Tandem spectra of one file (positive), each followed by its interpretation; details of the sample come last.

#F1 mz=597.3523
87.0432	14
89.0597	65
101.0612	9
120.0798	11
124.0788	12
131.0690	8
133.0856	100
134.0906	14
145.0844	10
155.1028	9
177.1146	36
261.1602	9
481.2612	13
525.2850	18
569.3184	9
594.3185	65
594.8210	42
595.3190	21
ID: By mass alone: 101.0612 C5H9O2+, 89.0597 C4H9O2+, 87.0432 C4H7O2+. No formula scored well. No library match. Retention 3.9 min.

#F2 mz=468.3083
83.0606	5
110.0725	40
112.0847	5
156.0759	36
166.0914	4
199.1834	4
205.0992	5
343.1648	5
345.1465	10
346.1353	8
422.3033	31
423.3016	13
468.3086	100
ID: The ion is C24H42N3O6+. A better scan would help confirm this. Retention 4.0 min.

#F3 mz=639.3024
345.1451	100 <C18H21N2O5+>
346.1487	25
470.2290	11 <C25H32N3O6+>
639.3058	7 <precursor>
ID: Ion C33H43N4O9+, likely [M+H]+ of C33H42N4O9; structure open. Likely class: Tetrapyrroles and derivatives. Retention 4.0 min.

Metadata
Sample origin: Homo sapiens
Mass spectrometer: impact
Study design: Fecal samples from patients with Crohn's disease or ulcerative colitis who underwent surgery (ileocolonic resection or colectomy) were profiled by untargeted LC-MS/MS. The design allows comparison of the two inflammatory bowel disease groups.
Treatment: surgery (ileocolonic resection or colectomy)
Clinical group: ulcerative colitis
Material: feces
Title: SEED Grants - IBD Fecal
MassIVE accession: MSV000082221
